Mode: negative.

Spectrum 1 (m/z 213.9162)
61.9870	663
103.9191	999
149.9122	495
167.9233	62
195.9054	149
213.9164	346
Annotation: Reads as inorganic or metal-containing ion. RT = 208 s CE 30.

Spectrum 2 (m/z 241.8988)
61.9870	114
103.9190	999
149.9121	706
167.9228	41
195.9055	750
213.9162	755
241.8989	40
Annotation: Reads as inorganic or metal-containing ion. RT = 208 s CE 30.

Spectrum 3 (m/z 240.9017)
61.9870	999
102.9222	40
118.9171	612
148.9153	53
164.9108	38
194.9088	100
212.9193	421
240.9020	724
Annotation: Reads as inorganic or metal-containing ion. RT = 209 s CE 30.

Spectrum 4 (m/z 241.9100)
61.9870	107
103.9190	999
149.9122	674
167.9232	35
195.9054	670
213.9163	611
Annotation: Reads as inorganic or metal-containing ion. The spectrum may be mixed. RT = 210 s CE 30.

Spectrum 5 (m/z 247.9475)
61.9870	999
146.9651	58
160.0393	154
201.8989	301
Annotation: Reads as inorganic or metal-containing ion. RT = 210 s CE 30.

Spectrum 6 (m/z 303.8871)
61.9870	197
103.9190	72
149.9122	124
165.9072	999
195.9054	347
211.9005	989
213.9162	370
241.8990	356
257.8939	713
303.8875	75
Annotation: Reads as inorganic or metal-containing ion. RT = 211 s CE 30.

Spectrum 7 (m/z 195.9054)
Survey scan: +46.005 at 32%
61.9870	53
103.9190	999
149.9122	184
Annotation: Reads as inorganic or metal-containing ion. RT = 211 s CE 30.

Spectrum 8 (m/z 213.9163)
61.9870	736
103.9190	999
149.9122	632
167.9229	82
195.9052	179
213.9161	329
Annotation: Reads as inorganic or metal-containing ion. RT = 213 s CE 30.

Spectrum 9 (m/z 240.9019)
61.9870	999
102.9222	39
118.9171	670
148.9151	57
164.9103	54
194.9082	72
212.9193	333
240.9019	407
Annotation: Reads as inorganic or metal-containing ion. RT = 213 s CE 30.

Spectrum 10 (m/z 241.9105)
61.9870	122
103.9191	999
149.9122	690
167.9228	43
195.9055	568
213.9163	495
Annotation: Reads as inorganic or metal-containing ion. The spectrum may be mixed. RT = 213 s CE 30.

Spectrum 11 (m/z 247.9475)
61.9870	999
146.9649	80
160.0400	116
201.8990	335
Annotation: Reads as inorganic or metal-containing ion. RT = 214 s CE 30.

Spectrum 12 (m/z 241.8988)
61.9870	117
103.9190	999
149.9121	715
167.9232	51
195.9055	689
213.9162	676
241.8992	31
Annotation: Reads as inorganic or metal-containing ion. RT = 215 s CE 30.

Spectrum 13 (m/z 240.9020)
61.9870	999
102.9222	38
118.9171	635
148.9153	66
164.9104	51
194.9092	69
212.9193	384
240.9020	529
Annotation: Reads as inorganic or metal-containing ion. RT = 216 s CE 30.

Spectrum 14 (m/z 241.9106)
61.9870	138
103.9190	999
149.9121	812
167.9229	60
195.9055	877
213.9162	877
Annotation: Reads as inorganic or metal-containing ion. The spectrum may be mixed. RT = 217 s CE 30.

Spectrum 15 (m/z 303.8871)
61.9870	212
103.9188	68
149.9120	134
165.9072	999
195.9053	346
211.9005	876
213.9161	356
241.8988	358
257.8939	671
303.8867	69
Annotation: Reads as inorganic or metal-containing ion. RT = 218 s CE 30.

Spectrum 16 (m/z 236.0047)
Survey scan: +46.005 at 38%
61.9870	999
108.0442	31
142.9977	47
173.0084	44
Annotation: Formula candidates: C6H6NO9- (score 0.54, explains 100%); C7H10NO4S2- (score 0.45, explains 100%). RT = 218 s CE 30.

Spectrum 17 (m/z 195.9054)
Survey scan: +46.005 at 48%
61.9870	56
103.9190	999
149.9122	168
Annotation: Reads as inorganic or metal-containing ion. RT = 218 s CE 30.

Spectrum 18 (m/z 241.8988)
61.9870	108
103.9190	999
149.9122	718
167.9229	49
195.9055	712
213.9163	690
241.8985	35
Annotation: Reads as inorganic or metal-containing ion. RT = 218 s CE 30.

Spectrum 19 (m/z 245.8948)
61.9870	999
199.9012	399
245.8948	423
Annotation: Reads as inorganic or metal-containing ion. A better scan would help confirm this. RT = 219 s CE 30.

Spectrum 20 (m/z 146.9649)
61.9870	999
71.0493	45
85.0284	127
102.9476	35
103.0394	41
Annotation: Reads as inorganic or metal-containing ion. A better scan would help confirm this. RT = 221 s CE 30.

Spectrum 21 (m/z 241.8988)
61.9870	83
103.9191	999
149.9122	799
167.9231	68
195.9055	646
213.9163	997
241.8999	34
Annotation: Reads as inorganic or metal-containing ion. RT = 222 s CE 30.

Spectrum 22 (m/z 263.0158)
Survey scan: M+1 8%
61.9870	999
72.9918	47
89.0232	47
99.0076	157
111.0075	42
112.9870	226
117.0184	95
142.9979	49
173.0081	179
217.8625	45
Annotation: Best ion formula, uncertain: C7H7N2O9-. RT = 222 s CE 30.
Assigned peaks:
  m/z 173.0081 C6H5O6- (CH2N2O3 lost)
  m/z 142.9979 C5H3O5-
  m/z 117.0184 C4H5O4-
  m/z 112.9870 C4HO4-
  m/z 111.0075 C5H3O3-
  m/z 99.0076 C4H3O3-
  m/z 89.0232 C3H5O3-
  m/z 72.9918 C2HO3-

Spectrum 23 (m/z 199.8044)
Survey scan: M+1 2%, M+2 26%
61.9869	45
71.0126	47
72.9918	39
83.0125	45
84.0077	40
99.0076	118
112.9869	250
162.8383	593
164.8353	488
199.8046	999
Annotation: Reads as inorganic or metal-containing ion. RT = 222 s CE 30.

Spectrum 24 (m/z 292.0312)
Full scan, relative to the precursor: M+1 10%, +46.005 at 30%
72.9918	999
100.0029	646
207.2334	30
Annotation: Formula candidates: C9H10NO10- (score 0.84, explains 78%). If right, neutral C9H11NO10, [M-H]-. Under C9H10NO10-: peaks explained: 100.0029 C3H2NO3-, 72.9918 C2HO3-. RT = 222 s CE 30.

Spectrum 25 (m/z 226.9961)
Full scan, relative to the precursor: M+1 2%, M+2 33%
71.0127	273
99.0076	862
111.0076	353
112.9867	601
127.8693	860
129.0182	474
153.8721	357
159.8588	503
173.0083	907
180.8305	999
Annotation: Best ion formula, uncertain: C6H8ClO7-. RT = 223 s CE 30.
Possible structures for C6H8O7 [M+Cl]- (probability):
  O=C1OC(C(O)CO)C2(O)OC12O (13%)
  5-[(1S)-1,2-dihydroxyethyl]-3,3-dihydroxyoxolane-2,4-dione, O=C1OC(C(O)CO)C(=O)C1(O)O (12%)
  none of these (75%)
Assigned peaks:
  m/z 173.0083 C6H5O6- (H3ClO lost)
  m/z 129.0182 C5H5O4- (CH3ClO3 lost)
  m/z 112.9867 C4HO4-
  m/z 111.0076 C5H3O3-
  m/z 99.0076 C4H3O3-
  m/z 71.0127 C3H3O2-

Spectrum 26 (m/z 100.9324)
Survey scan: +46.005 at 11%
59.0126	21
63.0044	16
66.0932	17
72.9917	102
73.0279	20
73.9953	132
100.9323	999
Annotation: Unknown. RT = 224 s CE 30.

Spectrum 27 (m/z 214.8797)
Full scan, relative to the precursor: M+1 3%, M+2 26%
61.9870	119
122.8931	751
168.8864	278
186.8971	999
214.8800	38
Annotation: Reads as inorganic or metal-containing ion. RT = 224 s CE 30.

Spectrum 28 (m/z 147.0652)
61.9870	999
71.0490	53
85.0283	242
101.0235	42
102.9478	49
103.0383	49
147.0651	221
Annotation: The ion is C6H11O4-. Much of the strong signal is not assigned to this ion. The spectrum may be mixed. RT = 224 s CE 30.

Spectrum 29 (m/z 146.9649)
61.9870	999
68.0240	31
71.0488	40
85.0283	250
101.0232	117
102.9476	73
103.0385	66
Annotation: Reads as inorganic or metal-containing ion. A better scan would help confirm this. The spectrum may be mixed. RT = 225 s CE 30.

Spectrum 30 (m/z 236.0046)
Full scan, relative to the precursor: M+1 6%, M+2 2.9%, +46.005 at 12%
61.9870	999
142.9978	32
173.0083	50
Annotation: Formula candidates: C6H6NO9- (score 0.61, explains 100%); C7H10NO4S2- (score 0.39, explains 100%). RT = 225 s CE 30.

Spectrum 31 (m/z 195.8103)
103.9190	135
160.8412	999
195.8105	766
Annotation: Reads as inorganic or metal-containing ion. RT = 225 s CE 30.

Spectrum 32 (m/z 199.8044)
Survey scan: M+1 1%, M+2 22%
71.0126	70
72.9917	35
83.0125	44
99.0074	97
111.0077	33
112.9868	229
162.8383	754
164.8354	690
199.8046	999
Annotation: Reads as inorganic or metal-containing ion. RT = 226 s CE 30.

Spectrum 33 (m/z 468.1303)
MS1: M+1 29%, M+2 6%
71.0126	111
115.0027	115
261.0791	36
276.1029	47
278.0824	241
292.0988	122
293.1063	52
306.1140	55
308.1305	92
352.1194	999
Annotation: Small ions: 115.0027 C4H3O4-, 71.0126 C3H3O2-. Formula candidates: C21H26NO9S- (score 0.25, explains 100%). RT = 226 s CE 30.

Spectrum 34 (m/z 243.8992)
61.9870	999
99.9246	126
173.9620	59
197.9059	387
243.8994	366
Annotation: Reads as inorganic or metal-containing ion. A better scan would help confirm this. RT = 226 s CE 30.

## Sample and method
Organism: Arabidopsis thaliana
MS platform: Thermo Q Exactive HF hybrid Orbitrap
Material: plant tissue
Method: HILIC amide, negative mode
Title: Arabidopsis Nit1 knockout metabolomics
